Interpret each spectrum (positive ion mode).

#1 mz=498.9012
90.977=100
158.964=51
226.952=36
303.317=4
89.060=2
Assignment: Likely salt cluster ion: C7H3O10F6Na6+. Confidence 0.96. RT = 820 s

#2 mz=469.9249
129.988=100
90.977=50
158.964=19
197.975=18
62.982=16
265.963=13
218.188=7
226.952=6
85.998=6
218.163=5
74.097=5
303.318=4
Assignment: Reads as inorganic or metal-containing ion. Confidence 0.80. RT = 808 s

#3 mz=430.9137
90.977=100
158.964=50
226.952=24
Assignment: Likely salt cluster ion: C6H6O12Na7+. Confidence 0.84. RT = 823 s

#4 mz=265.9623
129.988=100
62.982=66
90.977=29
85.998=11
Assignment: Reads as inorganic or metal-containing ion. Confidence 0.80. RT = 816 s

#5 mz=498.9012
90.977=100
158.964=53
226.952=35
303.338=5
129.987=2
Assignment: Likely salt cluster ion: C7H3O10F6Na6+. Confidence 0.96. RT = 814 s

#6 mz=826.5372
184.073=100
86.097=28 [C5H12N+]
146.982=11 [C2H5NaO4P+]
643.470=9
125.000=9
60.081=3
67.055=2
71.073=2
Assignment: Best ion formula, uncertain: C46H78NNaO8P+. Another ion of the same compound would help confirm this. Confidence 0.86. RT = 815 s

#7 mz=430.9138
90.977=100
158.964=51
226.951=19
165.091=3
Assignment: Likely salt cluster ion: C6H6O12Na7+. Confidence 0.84. RT = 809 s

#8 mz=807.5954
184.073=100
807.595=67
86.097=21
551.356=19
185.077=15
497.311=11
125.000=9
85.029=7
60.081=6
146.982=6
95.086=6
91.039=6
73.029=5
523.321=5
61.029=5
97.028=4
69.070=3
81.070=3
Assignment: Best ion formula, uncertain: C43H85NO10P+. What was isolated is the M+1 isotope of that ion. Confidence 0.62. RT = 826 s

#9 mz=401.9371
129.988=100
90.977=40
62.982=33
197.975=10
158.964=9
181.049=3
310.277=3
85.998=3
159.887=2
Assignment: Reads as inorganic or metal-containing ion. Confidence 0.80. RT = 820 s

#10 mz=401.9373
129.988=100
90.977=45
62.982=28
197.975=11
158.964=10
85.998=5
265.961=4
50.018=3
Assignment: Reads as inorganic or metal-containing ion. Confidence 0.80. RT = 808 s

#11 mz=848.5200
146.982=100 [C2H5NaO4P+]
86.097=75 [C5H12N+]
665.454=71 [C36H67NaO7P+]
129.987=20
91.054=16 [C7H7+]
79.054=15 [C6H7+]
265.961=15
131.085=11 [C10H11+]
67.055=11 [C5H7+]
93.070=10 [C7H9+]
303.309=10
95.086=9 [C7H11+]
71.074=8
226.951=8
105.070=8 [C8H9+]
184.073=7
81.070=7 [C6H9+]
133.102=7 [C10H13+]
Assignment: C48H76NNaO8P+; most likely C48H76NO8P as [M+Na]+. No structure assigned. Likely class: Glycerophospholipids. Confidence 0.92. RT = 813 s

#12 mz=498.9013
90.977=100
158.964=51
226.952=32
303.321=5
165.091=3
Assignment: Likely salt cluster ion: C7H3O10F6Na6+. Confidence 0.96. RT = 809 s

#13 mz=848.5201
146.982=100 [C2H5NaO4P+]
665.455=89
86.097=67 [C5H12N+]
129.988=20
91.054=15 [C7H7+]
131.086=14 [C10H11+]
265.963=13
71.073=11
67.055=10 [C5H7+]
79.055=10 [C6H7+]
93.070=9 [C7H9+]
303.321=8
81.071=7 [C6H9+]
119.086=7 [C9H11+]
105.070=6 [C8H9+]
487.216=6
226.951=5
721.469=5
Assignment: C48H76NNaO8P+; most likely C48H76NO8P as [M+Na]+. No structure assigned. Confidence 0.92. RT = 819 s

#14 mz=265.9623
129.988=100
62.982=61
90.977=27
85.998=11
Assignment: Reads as inorganic or metal-containing ion. Confidence 0.80. RT = 810 s

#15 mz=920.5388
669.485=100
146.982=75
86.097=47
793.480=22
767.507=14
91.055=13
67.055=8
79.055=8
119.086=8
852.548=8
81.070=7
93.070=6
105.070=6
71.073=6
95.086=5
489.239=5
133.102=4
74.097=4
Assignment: By mass alone: 119.086 C9H11+, 105.070 C8H9+, 93.070 C7H9+, 91.055 C7H7+, 86.097 C5H12N+, 81.070 C6H9+, 79.055 C6H7+, 67.055 C5H7+. Often a marker: 86.097 (leucine or isoleucine immonium); isomers are possible. No formula scored well. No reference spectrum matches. RT = 822 s

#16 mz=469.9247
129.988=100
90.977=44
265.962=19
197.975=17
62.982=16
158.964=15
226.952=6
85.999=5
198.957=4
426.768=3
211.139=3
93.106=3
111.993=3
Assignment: Reads as inorganic or metal-containing ion. Confidence 0.80. RT = 814 s

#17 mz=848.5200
146.982=100 [C2H5NaO4P+]
665.454=87
86.097=65 [C5H12N+]
129.988=14
91.055=13 [C7H7+]
93.071=9 [C7H9+]
81.071=8 [C6H9+]
303.334=8
67.055=8 [C5H7+]
95.086=8 [C7H11+]
79.055=7 [C6H7+]
119.086=7 [C9H11+]
117.070=7 [C9H9+]
71.074=7
105.070=7 [C8H9+]
265.963=7
304.973=6
131.086=6 [C10H11+]
Assignment: C48H76NNaO8P+; most likely C48H76NO8P as [M+Na]+. No structure assigned. Confidence 0.93. RT = 824 s

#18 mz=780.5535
184.073=100 [C5H15NO4P+]
86.097=24 [C5H12N+]
146.982=14
125.000=10 [C2H6O4P+]
60.082=6 [C3H10N+]
129.988=6
265.962=5
597.482=5
303.314=3
226.950=2
780.559=2 [C44H79NO8P+ (precursor)]
Assignment: Likely the lipid PC 36:5 (C44H78NO8P, [M+H]+). Confidence 0.81. RT = 825 s

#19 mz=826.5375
184.073=100
86.097=29 [C5H12N+]
146.982=10 [C2H5NaO4P+]
125.000=10
643.469=8 [C34H69NaO7P+]
60.082=4
71.073=2
Assignment: Best ion formula, uncertain: C46H78NNaO8P+. Another ion of the same compound would help confirm this. Confidence 0.75. RT = 822 s

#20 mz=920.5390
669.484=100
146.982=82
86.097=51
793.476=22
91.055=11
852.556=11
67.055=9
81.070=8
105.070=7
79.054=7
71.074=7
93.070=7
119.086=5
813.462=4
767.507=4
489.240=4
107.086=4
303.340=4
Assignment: By mass alone: 119.086 C9H11+, 105.070 C8H9+, 93.070 C7H9+, 91.055 C7H7+, 86.097 C5H12N+, 81.070 C6H9+, 79.054 C6H7+, 67.055 C5H7+. Often a marker: 86.097 (leucine or isoleucine immonium); isomers are possible. No formula scored well. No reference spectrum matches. RT = 816 s

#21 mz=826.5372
184.073=100
86.097=28 [C5H12N+]
146.982=19 [C2H5NaO4P+]
643.470=14
125.000=9
60.082=4 [C3H10N+]
79.055=2
91.055=2
67.055=2
81.071=2
71.074=2
Assignment: Best ion formula, uncertain: C46H78NNaO8P+. Another ion of the same compound would help confirm this. Confidence 0.83. RT = 809 s

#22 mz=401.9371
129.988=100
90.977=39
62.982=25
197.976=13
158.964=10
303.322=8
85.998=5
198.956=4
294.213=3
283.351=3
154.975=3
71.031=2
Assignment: Reads as inorganic or metal-containing ion. Confidence 0.80. RT = 825 s

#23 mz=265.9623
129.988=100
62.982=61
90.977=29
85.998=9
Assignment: Reads as inorganic or metal-containing ion. Confidence 0.80. RT = 822 s

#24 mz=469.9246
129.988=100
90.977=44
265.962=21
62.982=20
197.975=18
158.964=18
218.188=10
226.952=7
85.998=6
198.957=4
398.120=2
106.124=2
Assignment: Reads as inorganic or metal-containing ion. Confidence 0.80. RT = 825 s

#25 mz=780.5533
184.073=100 [C5H15NO4P+]
86.097=24 [C5H12N+]
146.981=15
129.988=10
125.000=8 [C2H6O4P+]
265.961=6
597.480=5
60.081=4 [C3H10N+]
90.977=4
780.556=3 [C44H79NO8P+ (precursor)]
95.085=2
575.500=2
Assignment: Likely the lipid PC 36:5 (C44H78NO8P, [M+H]+). Confidence 0.81. RT = 818 s

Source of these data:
Sample origin: Palmaria palmata
Instrument: Q Exactive HF
Preparation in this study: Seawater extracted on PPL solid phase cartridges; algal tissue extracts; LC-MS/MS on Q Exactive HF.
Sample: setting: kelp forest site 2; material: algal tissue extract
Data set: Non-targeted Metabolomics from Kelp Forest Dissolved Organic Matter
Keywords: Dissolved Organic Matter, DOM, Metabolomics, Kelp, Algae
